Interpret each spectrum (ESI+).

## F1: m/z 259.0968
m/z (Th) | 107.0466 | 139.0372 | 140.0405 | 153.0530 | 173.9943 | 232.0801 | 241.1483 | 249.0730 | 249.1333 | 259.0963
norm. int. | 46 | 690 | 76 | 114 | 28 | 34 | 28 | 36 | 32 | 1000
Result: The ion is C15H15O4+. This scan alone may not settle the call. Retention 3.6 min.

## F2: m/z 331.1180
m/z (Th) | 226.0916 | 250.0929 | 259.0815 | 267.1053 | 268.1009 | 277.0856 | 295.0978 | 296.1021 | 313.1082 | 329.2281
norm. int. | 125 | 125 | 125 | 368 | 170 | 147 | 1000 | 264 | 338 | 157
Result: Best ion formula, uncertain: C18H19O6+. Retention 3.5 min.

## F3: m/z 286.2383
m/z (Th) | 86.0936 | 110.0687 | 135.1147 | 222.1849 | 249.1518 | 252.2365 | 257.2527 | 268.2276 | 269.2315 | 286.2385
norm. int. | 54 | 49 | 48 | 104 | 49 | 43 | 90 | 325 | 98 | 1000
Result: Best ion formula, uncertain: C16H32NO3+. Retention 3.8 min.

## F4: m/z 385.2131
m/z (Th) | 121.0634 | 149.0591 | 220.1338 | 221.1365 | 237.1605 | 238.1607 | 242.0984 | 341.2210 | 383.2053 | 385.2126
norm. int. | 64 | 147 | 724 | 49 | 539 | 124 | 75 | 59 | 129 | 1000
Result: Best ion formula, uncertain: C22H29N2O4+. This scan alone may not settle the call. Retention 3.5 min.

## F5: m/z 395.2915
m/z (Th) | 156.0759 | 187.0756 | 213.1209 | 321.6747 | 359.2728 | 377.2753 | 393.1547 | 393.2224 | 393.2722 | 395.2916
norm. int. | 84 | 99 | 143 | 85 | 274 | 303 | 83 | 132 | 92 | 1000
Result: Best ion formula, uncertain: C22H39N2O4+. This scan alone may not settle the call. Retention 3.6 min.

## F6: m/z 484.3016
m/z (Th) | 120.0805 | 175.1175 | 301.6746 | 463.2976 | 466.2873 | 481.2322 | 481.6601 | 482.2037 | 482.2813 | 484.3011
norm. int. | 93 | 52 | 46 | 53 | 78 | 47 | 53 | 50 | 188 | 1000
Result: Fragments with one fitting formula: 120.0805 C8H10N+. Often a marker: 120.0805 (phenylalanine immonium); isomers are possible. Retention 3.7 min.

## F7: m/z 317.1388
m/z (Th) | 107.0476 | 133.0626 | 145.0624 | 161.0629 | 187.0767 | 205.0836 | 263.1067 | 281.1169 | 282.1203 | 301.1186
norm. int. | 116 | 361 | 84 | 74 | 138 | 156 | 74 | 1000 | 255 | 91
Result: Best ion formula, uncertain: C18H21O5+. This scan alone may not settle the call. Retention 3.3 min.

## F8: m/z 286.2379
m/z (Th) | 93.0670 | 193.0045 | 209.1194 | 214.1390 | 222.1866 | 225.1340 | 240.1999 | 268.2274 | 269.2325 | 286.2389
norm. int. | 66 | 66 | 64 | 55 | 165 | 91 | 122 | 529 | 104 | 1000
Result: Losses from the precursor: H2O to 268.2274. Retention 3.8 min.

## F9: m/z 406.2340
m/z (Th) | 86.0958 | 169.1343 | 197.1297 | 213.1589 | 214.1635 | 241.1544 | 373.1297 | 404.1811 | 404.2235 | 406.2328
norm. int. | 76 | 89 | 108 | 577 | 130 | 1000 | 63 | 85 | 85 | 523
ann | C5H12N+ | - | - | C11H21N2O2+ loss of C10H11NO3 | - | C12H21N2O3+ loss of C9H11NO2 | - | - | - | C21H32N3O5+ (precursor)
Result: Ion C21H32N3O5+, likely [M+H]+ of C21H31N3O5; structure open. Likely class: Carboxylic acids and derivatives. (p = 0.83). Retention 3.7 min.

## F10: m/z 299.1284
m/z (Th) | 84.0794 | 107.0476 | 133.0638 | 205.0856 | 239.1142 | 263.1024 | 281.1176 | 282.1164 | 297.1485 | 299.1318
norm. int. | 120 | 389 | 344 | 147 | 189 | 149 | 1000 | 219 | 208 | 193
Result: Losses from the precursor: H2O to 281.1176. Retention 3.3 min.

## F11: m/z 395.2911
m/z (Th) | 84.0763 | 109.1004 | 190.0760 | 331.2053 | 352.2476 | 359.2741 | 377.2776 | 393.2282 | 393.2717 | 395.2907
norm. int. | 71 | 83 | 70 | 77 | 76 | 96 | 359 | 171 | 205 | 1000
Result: Best ion formula, uncertain: C22H39N2O4+. Retention 3.6 min.

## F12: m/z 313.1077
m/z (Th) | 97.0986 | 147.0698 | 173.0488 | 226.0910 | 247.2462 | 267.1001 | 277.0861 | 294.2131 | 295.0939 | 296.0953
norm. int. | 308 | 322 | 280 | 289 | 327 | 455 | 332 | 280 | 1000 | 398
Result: Best ion formula, uncertain: C18H17O5+. Much of the strong signal is not assigned to this ion. Retention 3.5 min.

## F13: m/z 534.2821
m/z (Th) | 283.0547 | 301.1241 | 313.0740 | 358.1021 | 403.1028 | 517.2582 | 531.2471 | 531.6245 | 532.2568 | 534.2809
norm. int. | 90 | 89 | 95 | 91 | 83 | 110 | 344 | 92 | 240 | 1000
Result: Unassigned. Retention 3.3 min.

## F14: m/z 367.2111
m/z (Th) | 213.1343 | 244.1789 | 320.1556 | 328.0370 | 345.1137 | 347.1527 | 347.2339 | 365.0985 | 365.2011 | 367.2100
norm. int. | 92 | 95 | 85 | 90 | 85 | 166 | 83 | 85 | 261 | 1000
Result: Best ion formula, uncertain: C20H31O6+. This scan alone may not settle the call. Retention 3.7 min.

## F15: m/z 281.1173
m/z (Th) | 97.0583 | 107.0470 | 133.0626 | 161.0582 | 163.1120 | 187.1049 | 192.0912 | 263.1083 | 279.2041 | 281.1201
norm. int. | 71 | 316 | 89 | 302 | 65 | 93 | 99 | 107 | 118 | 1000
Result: Unassigned. Retention 3.3 min.

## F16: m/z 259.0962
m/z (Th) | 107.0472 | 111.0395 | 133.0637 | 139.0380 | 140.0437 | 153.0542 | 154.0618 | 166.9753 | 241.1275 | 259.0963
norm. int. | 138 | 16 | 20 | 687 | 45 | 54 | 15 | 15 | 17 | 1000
ann | - | - | - | C7H7O3+ loss of C8H8O | - | C8H9O3+ loss of C7H6O | - | - | - | C15H15O4+ (precursor)
Result: Best ion formula, uncertain: C15H15O4+. This scan alone may not settle the call. (p = 0.75). Retention 3.6 min.

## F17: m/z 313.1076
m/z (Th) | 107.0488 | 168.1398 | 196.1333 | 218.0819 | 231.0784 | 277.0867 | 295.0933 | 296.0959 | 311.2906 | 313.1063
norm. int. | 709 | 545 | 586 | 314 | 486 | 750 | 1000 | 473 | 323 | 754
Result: Losses from the precursor: 2 H2O to 277.0867. Fragments with one fitting formula: 107.0488 C7H7O+. Retention 3.8 min.

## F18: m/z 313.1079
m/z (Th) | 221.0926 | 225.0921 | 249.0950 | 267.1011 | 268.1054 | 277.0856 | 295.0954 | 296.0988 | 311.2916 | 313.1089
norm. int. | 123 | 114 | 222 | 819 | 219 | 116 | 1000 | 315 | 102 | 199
ann | - | - | - | C17H15O3+ loss of CH2O2 | - | C18H13O3+ loss of 2 H2O | C18H15O4+ loss of H2O | - | - | C18H17O5+ (precursor)
Result: Ion C18H17O5+, likely [M+H]+ of C18H16O5; structure open. This scan alone may not settle the call. (p = 0.72). Retention 3.5 min.

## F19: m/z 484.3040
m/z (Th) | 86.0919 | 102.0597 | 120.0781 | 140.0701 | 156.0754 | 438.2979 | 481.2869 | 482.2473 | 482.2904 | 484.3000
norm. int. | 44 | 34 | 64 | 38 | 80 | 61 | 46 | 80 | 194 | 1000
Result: Losses from the precursor: CH2O2 to 438.2979. Retention 3.7 min.

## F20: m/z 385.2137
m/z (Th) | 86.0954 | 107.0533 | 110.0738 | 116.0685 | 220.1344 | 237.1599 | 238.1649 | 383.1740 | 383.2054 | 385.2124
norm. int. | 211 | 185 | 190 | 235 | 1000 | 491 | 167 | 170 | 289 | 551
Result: Best ion formula, uncertain: C22H29N2O4+. This scan alone may not settle the call. Retention 3.3 min.

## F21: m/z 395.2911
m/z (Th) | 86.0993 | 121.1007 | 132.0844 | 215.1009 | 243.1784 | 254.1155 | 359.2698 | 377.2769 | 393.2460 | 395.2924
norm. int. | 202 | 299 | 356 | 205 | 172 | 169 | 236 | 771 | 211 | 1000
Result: Losses from the precursor: 2 H2O to 359.2698. Fragments with one fitting formula: 121.1007 C9H13+. Retention 3.6 min.

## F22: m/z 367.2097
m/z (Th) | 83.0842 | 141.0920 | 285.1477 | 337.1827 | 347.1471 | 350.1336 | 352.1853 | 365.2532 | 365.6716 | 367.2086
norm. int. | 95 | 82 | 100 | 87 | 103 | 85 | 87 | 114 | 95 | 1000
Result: Best ion formula, uncertain: C20H31O6+. This scan alone may not settle the call. Retention 3.7 min.

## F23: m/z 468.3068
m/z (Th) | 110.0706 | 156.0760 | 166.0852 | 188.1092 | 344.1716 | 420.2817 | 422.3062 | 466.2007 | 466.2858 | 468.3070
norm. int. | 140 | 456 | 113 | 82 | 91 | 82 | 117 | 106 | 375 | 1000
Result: Best ion formula, uncertain: C24H42N3O6+. Retention 3.8 min.

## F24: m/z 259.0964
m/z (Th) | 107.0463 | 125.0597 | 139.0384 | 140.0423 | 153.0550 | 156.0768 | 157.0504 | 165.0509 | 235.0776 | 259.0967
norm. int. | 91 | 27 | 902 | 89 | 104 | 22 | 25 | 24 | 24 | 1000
ann | - | - | C7H7O3+ loss of C8H8O | - | C8H9O3+ loss of C7H6O | - | - | - | - | C15H15O4+ (precursor)
Result: The ion is C15H15O4+. This scan alone may not settle the call. (p = 0.91). Retention 3.6 min.

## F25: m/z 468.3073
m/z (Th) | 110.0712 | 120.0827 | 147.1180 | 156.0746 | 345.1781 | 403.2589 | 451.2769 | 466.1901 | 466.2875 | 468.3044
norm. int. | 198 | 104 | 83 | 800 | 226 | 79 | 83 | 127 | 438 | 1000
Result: Best ion formula, uncertain: C24H42N3O6+. Retention 3.8 min.

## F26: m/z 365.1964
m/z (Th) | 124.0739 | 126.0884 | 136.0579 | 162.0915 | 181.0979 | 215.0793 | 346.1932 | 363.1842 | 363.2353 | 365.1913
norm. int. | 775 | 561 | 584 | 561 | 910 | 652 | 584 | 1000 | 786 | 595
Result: Best ion formula, uncertain: C20H29O6+. This scan alone may not settle the call. Much of the strong signal is not assigned to this ion. Retention 3.3 min.

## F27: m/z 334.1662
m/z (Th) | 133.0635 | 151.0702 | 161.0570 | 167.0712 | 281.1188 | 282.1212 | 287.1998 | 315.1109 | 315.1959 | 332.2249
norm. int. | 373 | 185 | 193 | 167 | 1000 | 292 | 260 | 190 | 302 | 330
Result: Best ion formula, uncertain: C18H24NO5+. This scan alone may not settle the call. Retention 3.3 min.

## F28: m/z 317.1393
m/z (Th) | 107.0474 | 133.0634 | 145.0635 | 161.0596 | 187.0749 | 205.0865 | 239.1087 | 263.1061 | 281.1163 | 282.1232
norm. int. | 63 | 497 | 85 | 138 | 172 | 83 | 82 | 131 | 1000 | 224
ann | - | - | C10H9O+ loss of C8H12O4 | C10H9O2+ loss of C8H12O3 | C12H11O2+ loss of C6H10O3 | - | - | C18H15O2+ loss of 3 H2O | C18H17O3+ loss of 2 H2O | C18H18O3+•
Result: Best ion formula, uncertain: C18H21O5+. This scan alone may not settle the call. (p = 0.88). Retention 3.3 min.

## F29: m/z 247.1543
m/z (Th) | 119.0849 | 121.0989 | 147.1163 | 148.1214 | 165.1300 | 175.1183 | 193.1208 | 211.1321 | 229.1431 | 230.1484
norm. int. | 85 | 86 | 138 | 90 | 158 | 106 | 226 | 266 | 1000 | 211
ann | C9H11+ loss of C3H12O5 | - | C11H15+ loss of CH8O5 | - | - | - | C12H17O2+ loss of 3 H2O | C12H19O3+ loss of 2 H2O | C12H21O4+ loss of H2O | -
Result: Best ion formula, uncertain: C12H23O5+. (p = 0.87). Retention 3.5 min.

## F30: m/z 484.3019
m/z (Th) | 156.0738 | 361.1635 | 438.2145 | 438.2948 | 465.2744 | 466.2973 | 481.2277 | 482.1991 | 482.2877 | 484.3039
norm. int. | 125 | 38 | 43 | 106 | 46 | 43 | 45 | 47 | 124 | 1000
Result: Losses from the precursor: CH2O2 to 438.2948. Retention 3.7 min.

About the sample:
Organism or sample type: Mus musculus
MS platform: maXis
Preparation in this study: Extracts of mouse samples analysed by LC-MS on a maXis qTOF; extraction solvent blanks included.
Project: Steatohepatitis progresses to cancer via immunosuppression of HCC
Tags: HCC, NAFLD, NASH
